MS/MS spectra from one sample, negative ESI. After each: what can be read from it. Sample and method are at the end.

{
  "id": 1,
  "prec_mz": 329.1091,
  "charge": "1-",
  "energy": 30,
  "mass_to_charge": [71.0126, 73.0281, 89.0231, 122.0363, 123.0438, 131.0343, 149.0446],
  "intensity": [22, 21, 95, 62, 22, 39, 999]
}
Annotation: Neutral losses: C6H12O6 to 149.0446. By mass alone: 89.0231 C3H5O3-. Tentative formulas, best first: C12H17N4O7- (100% of fragment height). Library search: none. tR 7.6 min.

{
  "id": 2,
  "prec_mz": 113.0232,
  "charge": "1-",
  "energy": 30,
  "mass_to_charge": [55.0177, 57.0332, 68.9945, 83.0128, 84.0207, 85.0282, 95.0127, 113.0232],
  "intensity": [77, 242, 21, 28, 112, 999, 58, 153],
  "annotation": ["C3H3O- loss of C2H2O2", "C3H5O- loss of C2O2", "", "", "", "C4H5O2- loss of CO", "C5H3O2- loss of H2O", "C5H5O3- (precursor)"]
}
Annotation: Ion C5H5O3-, likely [M-H]- of C5H6O3; structure open. Confidence 0.88. tR 7.4 min.
Candidates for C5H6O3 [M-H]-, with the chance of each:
  CC1=C(O)C(=O)CO1: 39%
  2-methyloxolane-3,4-dione, CC1OCC(=O)C1=O: 6%
  3-hydroxy-2H-pyran-5-one, O=C1C=C(O)COC1: 4%
  other: 51%

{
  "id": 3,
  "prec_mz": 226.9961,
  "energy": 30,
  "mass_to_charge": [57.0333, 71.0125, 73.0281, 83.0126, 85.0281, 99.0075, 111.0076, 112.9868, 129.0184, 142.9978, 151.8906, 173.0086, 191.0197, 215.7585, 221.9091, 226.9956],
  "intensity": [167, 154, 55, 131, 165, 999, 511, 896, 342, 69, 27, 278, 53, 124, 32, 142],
  "annotation": ["C3H5O- loss of C3H3ClO6", "C3H3O2- loss of C3H5ClO5", "C3H5O2- loss of C3H3ClO5", "C4H3O2- loss of C2H5ClO5", "C4H5O2- loss of C2H3ClO5", "C4H3O3- loss of C2H5ClO4", "C5H3O3- loss of CH5ClO4", "C4HO4- loss of C2H7ClO3", "C5H5O4- loss of CH3ClO3", "C5H3O5- loss of CH5ClO2", "", "C6H5O6- loss of H3ClO", "", "", "", "C6H8ClO7- (precursor)"]
}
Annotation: Ion C6H8ClO7-, likely [M-H]- of C6H9ClO7; structure open. Confidence 0.81. tR 7.6 min.
Candidates, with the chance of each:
  O=C1OC(C(O)CO)C2(O)OC12O as [M+Cl]-: 8%
  5-[(1S)-1,2-dihydroxyethyl]-4-hydroperoxyoxolane-2,3-dione, O=C1OC(C(O)CO)C(OO)C1=O as [M+Cl]-: 7%
  5-[(1S)-1,2-dihydroxyethyl]-3,3-dihydroxyoxolane-2,4-dione, O=C1OC(C(O)CO)C(=O)C1(O)O as [M+Cl]-: 6%
  O=C(O)C(O)C(O)C(Cl)C(O)C(=O)O as [M-H]- (in silico): 4%
  other: 75%

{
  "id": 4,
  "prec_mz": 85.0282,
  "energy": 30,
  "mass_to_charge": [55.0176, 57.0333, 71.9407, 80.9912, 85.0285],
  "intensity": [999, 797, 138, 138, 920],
  "annotation": ["C3H3O- loss of CH2O", "C3H5O- loss of CO", "", "", "C4H5O2- (precursor)"]
}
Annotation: Ion C4H5O2-, likely [M-H]- of C4H6O2; structure open. Confidence 0.82. tR 7.4 min.

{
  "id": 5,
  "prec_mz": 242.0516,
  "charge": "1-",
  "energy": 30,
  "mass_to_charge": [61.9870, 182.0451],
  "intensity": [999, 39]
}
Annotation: Ion formula probably C6H12NO9-. Confidence 0.50. tR 7.7 min.

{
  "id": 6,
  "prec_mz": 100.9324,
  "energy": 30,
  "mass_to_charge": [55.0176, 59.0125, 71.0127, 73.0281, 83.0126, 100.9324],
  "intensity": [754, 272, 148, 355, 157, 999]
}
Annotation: No confident formula. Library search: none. The spectrum may be mixed. tR 7.5 min.

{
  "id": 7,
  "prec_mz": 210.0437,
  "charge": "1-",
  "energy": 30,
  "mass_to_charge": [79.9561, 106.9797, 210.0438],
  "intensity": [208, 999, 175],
  "annotation": ["", "C2H3O3S- loss of C4H9NO2", "C6H12NO5S- (precursor)"]
}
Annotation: Ion C6H12NO5S-, likely [M-H]- of C6H13NO5S; structure open. Class: Organic sulfonic acids and derivatives. Confidence 0.75. tR 7.6 min.
Candidates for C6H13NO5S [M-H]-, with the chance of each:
  O=S(=O)(O)CC[N+]1([O-])CCOCC1 (in silico): 12%
  CCON(CCS(=O)(=O)O)C(C)=O (in silico): 3%
  other: 85%

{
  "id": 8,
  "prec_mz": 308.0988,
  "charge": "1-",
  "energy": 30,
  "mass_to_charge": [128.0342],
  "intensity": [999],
  "annotation": ["C5H6NO3- loss of C6H12O6"]
}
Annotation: Ion C11H18NO9-, likely [M-H]- of C11H19NO9; structure open. This scan alone may not settle the call. Confidence 0.82. tR 7.6 min.
Candidates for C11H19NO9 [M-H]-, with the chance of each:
  NC(CCC(=O)OC1OC(CO)C(O)C(O)C1O)C(=O)O: 34%
  other: 66%

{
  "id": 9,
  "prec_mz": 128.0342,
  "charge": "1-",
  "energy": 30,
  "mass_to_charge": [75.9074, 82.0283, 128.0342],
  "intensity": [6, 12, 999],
  "annotation": ["", "C4H4NO- loss of CH2O2", "C5H6NO3- (precursor)"]
}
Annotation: Ion formula probably C5H6NO3-. This scan alone may not settle the call. Confidence 0.90. tR 7.6 min.

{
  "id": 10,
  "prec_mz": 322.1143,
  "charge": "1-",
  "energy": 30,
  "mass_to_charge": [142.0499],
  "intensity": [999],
  "annotation": ["C6H8NO3- loss of C6H12O6"]
}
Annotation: Ion formula probably C12H20NO9-. This scan alone may not settle the call. Confidence 0.86. tR 7.4 min.

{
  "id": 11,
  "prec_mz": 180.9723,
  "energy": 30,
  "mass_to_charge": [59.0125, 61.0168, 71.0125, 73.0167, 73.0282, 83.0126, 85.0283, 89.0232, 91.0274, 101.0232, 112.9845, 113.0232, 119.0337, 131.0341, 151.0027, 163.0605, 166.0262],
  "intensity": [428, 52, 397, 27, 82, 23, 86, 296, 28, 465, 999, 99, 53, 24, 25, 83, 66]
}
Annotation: Ion formula probably C3HF3NaO4-. Another ion of the same compound would help confirm this. tR 7.6 min.

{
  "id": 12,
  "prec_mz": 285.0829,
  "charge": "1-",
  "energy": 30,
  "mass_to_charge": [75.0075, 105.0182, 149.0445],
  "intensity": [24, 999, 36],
  "annotation": ["", "C3H5O4- loss of C6H12O6", ""]
}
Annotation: [M-H]- of C9H18O10; best candidate, uncertain: O=C(OC(O)C(O)C(O)C(O)C(O)CO)C(O)CO. Confidence 0.69. tR 7.7 min.
Candidates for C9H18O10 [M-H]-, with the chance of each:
  O=C(OC(O)C(O)C(O)C(O)C(O)CO)C(O)CO: 69%
  3-(1,2,3,4,5,6-hexahydroxyhexoxy)-2-hydroxypropanoic acid, O=C(O)C(O)COC(O)C(O)C(O)C(O)C(O)CO: 5%
  other: 26%

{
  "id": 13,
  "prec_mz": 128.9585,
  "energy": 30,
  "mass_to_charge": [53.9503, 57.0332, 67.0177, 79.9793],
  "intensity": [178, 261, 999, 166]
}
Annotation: Ion formula probably C3HN2S2-. Some main peaks are unassigned, so the spectrum may be mixed. tR 7.4 min.

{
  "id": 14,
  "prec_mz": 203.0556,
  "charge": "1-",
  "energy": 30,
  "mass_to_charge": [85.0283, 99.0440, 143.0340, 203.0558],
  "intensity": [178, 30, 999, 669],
  "annotation": ["C4H5O2- loss of C4H6O4", "", "C6H7O4- loss of C2H4O2", "C8H11O6- (precursor)"]
}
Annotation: Ion formula probably C8H11O6-. Confidence 0.69. tR 7.4 min.

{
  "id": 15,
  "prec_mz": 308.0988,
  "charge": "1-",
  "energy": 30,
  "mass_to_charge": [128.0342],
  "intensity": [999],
  "annotation": ["C5H6NO3- loss of C6H12O6"]
}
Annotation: Ion C11H18NO9-, likely [M-H]- of C11H19NO9; structure open. This scan alone may not settle the call. Confidence 0.82. tR 7.6 min.
Candidates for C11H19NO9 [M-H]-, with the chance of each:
  NC(CCC(=O)OC1OC(CO)C(O)C(O)C1O)C(=O)O: 34%
  other: 66%

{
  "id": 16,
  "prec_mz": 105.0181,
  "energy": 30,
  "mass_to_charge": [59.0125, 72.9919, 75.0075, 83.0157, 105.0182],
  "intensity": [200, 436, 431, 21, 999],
  "annotation": ["C2H3O2- loss of CH2O2", "C2HO3- loss of CH4O", "C2H3O3- loss of CH2O", "", "C3H5O4- (precursor)"]
}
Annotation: Ion formula probably C3H5O4-. Confidence 0.85. tR 7.7 min.

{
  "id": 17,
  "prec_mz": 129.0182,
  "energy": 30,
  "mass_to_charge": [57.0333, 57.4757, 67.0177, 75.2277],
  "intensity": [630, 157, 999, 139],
  "annotation": ["C3H5O- loss of C2O3", "", "C4H3O- loss of CH2O3", ""]
}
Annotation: Ion formula C5H5O4-; adduct and structure open. Possibly formed in the source. Confidence 1.00. The spectrum may be mixed. tR 7.5 min.

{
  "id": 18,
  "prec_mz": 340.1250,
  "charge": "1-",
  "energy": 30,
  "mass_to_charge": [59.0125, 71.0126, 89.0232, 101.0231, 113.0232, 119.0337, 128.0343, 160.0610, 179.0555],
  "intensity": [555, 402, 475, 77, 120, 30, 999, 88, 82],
  "annotation": ["C2H3O2-", "C3H3O2-", "C3H5O3-", "C4H5O3-", "C5H5O3-", "", "C5H6NO3-", "C6H10NO4- loss of C6H12O6", "C6H11O6- loss of C6H11NO4"]
}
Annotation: Ion C12H22NO10-, likely [M-H]- of C12H23NO10; structure open. Confidence 0.71. tR 7.5 min.
Candidates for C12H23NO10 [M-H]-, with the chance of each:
  Trehalosamine, NC1C(OC2OC(CO)C(O)C(O)C2O)OC(CO)C(O)C1O: 6%
  NC(C=O)C(OC1OC(CO)C(O)C(O)C1O)C(O)C(O)CO: 5%
  other: 89%

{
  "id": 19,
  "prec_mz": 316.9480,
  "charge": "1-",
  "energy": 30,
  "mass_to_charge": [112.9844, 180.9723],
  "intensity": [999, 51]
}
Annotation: Reads as salt cluster ion (C5HO6F6Na2-). This scan alone may not settle the call. Confidence 0.86. tR 7.6 min.

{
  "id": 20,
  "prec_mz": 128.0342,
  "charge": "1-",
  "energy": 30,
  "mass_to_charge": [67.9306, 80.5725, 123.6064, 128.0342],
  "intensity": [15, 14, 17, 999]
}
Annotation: Ion formula probably C5H6NO3-. This scan alone may not settle the call. tR 7.4 min.

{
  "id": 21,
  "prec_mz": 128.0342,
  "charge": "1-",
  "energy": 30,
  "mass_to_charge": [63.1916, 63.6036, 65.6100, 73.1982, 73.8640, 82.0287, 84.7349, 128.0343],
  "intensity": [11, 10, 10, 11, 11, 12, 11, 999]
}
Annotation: Ion formula C5H6NO3-; adduct and structure open. This scan alone may not settle the call. tR 7.4 min.

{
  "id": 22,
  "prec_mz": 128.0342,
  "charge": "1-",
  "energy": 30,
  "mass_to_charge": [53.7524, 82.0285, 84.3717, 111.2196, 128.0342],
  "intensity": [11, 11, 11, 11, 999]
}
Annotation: Ion formula C5H6NO3-; adduct and structure open. This scan alone may not settle the call. tR 7.6 min.

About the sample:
Source: Arabidopsis thaliana
Mass spectrometer: Thermo Q Exactive HF hybrid Orbitrap
Preparation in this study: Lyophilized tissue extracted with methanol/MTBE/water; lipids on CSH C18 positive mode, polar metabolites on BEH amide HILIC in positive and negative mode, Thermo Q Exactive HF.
Method: HILIC amide, negative mode
Material: plant tissue
Dataset: Arabidopsis Nit1 knockout metabolomics
Accession: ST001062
